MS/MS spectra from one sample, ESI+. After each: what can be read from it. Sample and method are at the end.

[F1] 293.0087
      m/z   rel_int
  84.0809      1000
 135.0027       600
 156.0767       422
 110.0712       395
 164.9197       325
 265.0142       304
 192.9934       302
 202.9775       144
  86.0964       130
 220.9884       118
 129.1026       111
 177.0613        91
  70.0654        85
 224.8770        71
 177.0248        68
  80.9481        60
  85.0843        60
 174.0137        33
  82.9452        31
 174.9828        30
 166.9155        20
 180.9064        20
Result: Neutral losses: CO to 265.0142. By mass alone: 86.0964 C5H12N+, 84.0809 C5H10N+, 70.0654 C4H8N+. Commonly read as 84.0809 (lysine or pipecolate immonium), though other structures fit. It comes off at 0.4 min.

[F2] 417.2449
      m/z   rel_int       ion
 417.2454      1000 precursor
  70.0654       690  C4H8N+
 304.1611       347 C11H22N5O5+ (loss of C6H11NO)
 241.1292       231 C10H17N4O3+ (loss of C7H16N2O3)
 203.1025       218 C8H15N2O4+
 112.0866       184 C5H10N3+
 287.1341       163 C11H19N4O5+ (loss of C6H14N2O)
  60.0560       140
 173.1287       135 C8H17N2O2+
 157.1084       112 C6H13N4O+
 400.2193       102 C17H30N5O6+ (loss of NH3)
 140.0815        94 C6H10N3O+
  86.0964        93 C5H12N+
  80.9479        90
  84.0808        71 C5H10N+
 286.1509        65 C11H20N5O4+ (loss of C6H13NO2)
 199.1076        64 C9H15N2O3+
 129.1022        53 C6H13N2O+
 269.1241        50 C11H17N4O4+ (loss of C6H16N2O2)
 115.0867        45 C5H11N2O+
 243.1335        44
 175.1185        43 C6H15N4O2+
 187.1070        43 C8H15N2O3+
 197.1285        43 C10H17N2O2+
 164.9198        41
 226.1193        39 C10H16N3O3+ (loss of C7H17N3O3)
 135.0023        26
  88.0755        22
Result: Tentatively Arg-Glu-Ile, CCC(C)C(NC(=O)C(CCC(=O)O)NC(=O)C(N)CCCN=C(N)N)C(=O)O or a related isomer (C17H32N6O6, [M+H]+). Class: Polypeptides. It comes off at 0.6 min.
Structure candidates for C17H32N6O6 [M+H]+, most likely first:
- Arg-Glu-Ile, CCC(C)C(NC(=O)C(CCC(=O)O)NC(=O)C(N)CCCN=C(N)N)C(=O)O: 0.18
- Arg-Glu-Leu, CC(C)CC(NC(=O)C(CCC(=O)O)NC(=O)C(N)CCCN=C(N)N)C(=O)O: 0.11
- something else: 0.71

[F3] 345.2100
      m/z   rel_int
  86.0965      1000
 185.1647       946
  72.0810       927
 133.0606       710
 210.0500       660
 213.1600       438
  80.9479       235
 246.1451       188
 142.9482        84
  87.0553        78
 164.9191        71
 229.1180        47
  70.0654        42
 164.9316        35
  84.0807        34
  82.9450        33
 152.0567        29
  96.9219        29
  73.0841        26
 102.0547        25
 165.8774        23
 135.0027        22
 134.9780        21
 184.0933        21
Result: By mass alone: 87.0553 C3H7N2O+, 86.0965 C5H12N+, 72.0810 C4H10N+. Commonly read as 86.0965 (leucine or isoleucine immonium), though other structures fit. It comes off at 0.7 min.

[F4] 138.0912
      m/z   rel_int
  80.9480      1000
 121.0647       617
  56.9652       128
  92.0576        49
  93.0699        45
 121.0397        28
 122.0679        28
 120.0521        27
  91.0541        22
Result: Ion formula C8H12NO+; adduct and structure open. Much of the strong signal is not assigned to this ion. It comes off at 0.5 min.

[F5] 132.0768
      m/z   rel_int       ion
  90.0549      1000 C3H8NO2+ (loss of CH2N2)
  86.0965       661
 132.0767       597 precursor
  69.0702        40
  87.0553        38
  70.0654        33
 114.0662        23
Result: Likely Creatine, CN(CC(=O)O)C(=N)N (C4H9N3O2, [M+H]+). Class: Carboxylic acids and derivatives. It comes off at 0.3 min.
Structure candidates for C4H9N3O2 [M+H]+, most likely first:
- Creatine, CN(CC(=O)O)C(=N)N: 0.89
- something else: 0.11

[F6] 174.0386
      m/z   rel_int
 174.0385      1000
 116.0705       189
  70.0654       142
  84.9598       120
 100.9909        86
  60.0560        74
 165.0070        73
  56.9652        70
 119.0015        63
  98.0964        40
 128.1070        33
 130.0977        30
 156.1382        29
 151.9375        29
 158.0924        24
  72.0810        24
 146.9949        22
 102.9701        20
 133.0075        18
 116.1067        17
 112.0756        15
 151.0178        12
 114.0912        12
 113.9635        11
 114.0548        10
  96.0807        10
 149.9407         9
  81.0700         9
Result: Best ion formula, uncertain: C5H5N5NaO+. This ion alone may not settle the call. It comes off at 0.4 min.

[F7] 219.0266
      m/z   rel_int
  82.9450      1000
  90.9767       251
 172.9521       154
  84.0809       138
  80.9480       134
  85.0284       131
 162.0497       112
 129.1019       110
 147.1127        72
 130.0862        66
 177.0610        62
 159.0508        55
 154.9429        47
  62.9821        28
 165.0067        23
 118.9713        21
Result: By mass alone: 85.0284 C4H5O2+. It comes off at 0.4 min.

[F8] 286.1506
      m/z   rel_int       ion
 286.1505      1000 precursor
 135.0027       836
 227.1025       468 C10H15N2O4+ (loss of CH5N3)
 209.0920       364 C10H13N2O3+ (loss of CH7N3O)
 181.0970       339 C9H13N2O2+ (loss of C2H7N3O2)
 269.1241       112 C11H17N4O4+ (loss of NH3)
  80.9479        93
 226.0448        86
 208.1080        82 C10H14N3O2+ (loss of CH6N2O2)
 174.0137        80
  70.0653        69  C4H8N+
  84.0444        57 C4H6NO+
 251.1138        54 C11H15N4O3+ (loss of H2O + NH3)
  84.0807        52 C5H10N+
 268.1403        44 C11H18N5O3+ (loss of H2O)
  72.0810        42 C4H10N+
 226.1180        42 C10H16N3O3+ (loss of CH4N2O)
 129.1020        40 C6H13N2O+ (loss of C5H7N3O3)
 139.0500        35 C6H7N2O2+ (loss of C5H13N3O2)
  60.0560        25
  82.9450        24
 110.0711        21
 136.0062        20
 115.0864        19
  70.0290        19
Result: Likely formula C11H19N5O4 ([M+H]+, ion C11H20N5O4+). Class: Carboxylic acids and derivatives. It comes off at 0.5 min.
Structure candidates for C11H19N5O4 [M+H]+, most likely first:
- cyclo(L-arginyl-glutamyl), N=C(N)NCCCC1NC(=O)C(CCC(=O)O)NC1=O: 0.50
- NC(N)=NCCCC(NC(=O)C1CCC(=O)N1)C(=O)O: 0.03
- something else: 0.47

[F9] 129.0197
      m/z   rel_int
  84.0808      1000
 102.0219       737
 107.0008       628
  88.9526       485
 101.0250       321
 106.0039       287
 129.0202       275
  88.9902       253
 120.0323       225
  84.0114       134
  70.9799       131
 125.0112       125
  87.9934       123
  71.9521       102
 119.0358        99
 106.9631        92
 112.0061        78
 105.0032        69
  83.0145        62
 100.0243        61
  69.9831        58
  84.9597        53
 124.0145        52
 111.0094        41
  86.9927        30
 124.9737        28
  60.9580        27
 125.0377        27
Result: Neutral losses: CO to 101.0250. It comes off at 0.2 min.

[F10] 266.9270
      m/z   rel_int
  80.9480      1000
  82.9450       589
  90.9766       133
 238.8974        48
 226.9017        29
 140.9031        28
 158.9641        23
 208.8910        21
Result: Likely inorganic or metal-containing ion. It comes off at 0.3 min.

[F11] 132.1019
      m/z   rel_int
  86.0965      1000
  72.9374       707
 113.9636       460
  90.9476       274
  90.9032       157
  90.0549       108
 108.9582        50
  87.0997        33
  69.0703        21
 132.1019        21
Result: Likely formula C6H13NO2 ([M+H]+, ion C6H14NO2+). Much of the strong signal is not assigned to this ion. It comes off at 1.0 min.

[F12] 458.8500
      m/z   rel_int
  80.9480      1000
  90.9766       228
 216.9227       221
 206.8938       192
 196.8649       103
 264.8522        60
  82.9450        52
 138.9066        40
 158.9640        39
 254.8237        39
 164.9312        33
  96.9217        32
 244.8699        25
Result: Likely inorganic or metal-containing ion. It comes off at 0.3 min.

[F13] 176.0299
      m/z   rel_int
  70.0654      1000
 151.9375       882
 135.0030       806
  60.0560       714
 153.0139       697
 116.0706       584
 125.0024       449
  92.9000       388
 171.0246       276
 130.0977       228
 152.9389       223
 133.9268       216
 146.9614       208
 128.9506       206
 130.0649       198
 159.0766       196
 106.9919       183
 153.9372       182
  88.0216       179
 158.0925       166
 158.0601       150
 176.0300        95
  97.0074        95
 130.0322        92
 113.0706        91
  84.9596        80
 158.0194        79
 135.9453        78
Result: No annotation. It comes off at 0.9 min.

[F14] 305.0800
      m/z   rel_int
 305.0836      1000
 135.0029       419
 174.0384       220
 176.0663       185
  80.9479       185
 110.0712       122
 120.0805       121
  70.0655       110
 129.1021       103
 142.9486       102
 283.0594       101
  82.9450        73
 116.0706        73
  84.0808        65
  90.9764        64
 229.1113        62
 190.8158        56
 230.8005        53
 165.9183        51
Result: By mass alone: 129.1021 C6H13N2O+, 120.0805 C8H10N+, 116.0706 C5H10NO2+, 110.0712 C5H8N3+, 84.0808 C5H10N+, 70.0655 C4H8N+. Commonly read as 120.0805 (phenylalanine immonium), 110.0712 (histidine immonium), 84.0808 (lysine or pipecolate immonium), though other structures fit. It comes off at 0.9 min.

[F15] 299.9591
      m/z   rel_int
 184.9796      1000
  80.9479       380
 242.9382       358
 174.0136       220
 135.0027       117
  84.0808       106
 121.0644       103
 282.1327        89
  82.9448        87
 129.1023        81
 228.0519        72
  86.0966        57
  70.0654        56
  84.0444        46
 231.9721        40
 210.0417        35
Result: By mass alone: 86.0966 C5H12N+, 84.0808 C5H10N+, 70.0654 C4H8N+. It comes off at 0.5 min.

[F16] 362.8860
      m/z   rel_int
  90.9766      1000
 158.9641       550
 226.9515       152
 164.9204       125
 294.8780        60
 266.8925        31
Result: Likely inorganic or metal-containing ion. It comes off at 0.3 min.

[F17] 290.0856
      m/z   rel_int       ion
 290.0854      1000 precursor
 159.0278       739 C5H4N4NaO+ (loss of C5H9NO3)
 164.9200       213
  80.9480       163
 174.0140       140 C5H3N4NaO2+•
 174.0381       119 C5H5N5NaO+ (loss of C5H8O3)
 158.0438        68 C5H5N5Na+ (loss of C5H8O4)
 160.0346        66 C4H6N3O4+ (loss of C6H7N2Na)
 176.0659        60 C5H10N3O4+ (loss of C5H3N2Na)
 222.8790        54
  82.9451        54
  70.0653        47  C4H8N+
  87.9768        33
 272.1797        30
  84.0807        25
 177.0695        15
Result: Tentatively Adenosine, Nc1ncnc2c1ncn2C1OC(CO)C(O)C1O or a related isomer (C10H13N5O4, [M+Na]+). This ion alone may not settle the call. It comes off at 0.5 min.

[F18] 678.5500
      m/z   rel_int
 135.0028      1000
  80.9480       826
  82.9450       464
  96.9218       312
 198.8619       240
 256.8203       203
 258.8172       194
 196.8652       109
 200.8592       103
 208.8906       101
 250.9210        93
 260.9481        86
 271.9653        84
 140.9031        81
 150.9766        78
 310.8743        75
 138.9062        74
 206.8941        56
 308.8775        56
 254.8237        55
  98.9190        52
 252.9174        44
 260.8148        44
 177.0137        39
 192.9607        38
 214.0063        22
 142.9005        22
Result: Likely inorganic or metal-containing ion. It comes off at 0.3 min.

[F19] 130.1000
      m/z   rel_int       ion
  84.0444      1000 C4H6NO+ (loss of CH6N2)
  70.0654       537 C4H8N+ (loss of CH4N2O)
  84.0808       159
 130.0974       142 precursor
  71.0494       128 C4H7O+ (loss of CH5N3)
 112.0868        94 C5H10N3+ (loss of H2O)
  60.0560        63
  85.0477        28
  98.0712        27
  56.0499        20
Result: Likely formula C5H11N3O ([M+H]+, ion C5H12N3O+). It comes off at 0.5 min.

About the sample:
Source given for the study: food fermentation metagenome
Acquired on: Q Exactive
Preparation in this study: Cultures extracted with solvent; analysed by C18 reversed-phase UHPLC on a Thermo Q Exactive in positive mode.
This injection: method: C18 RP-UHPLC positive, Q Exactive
Dataset: cheese cultures - Jan 2018
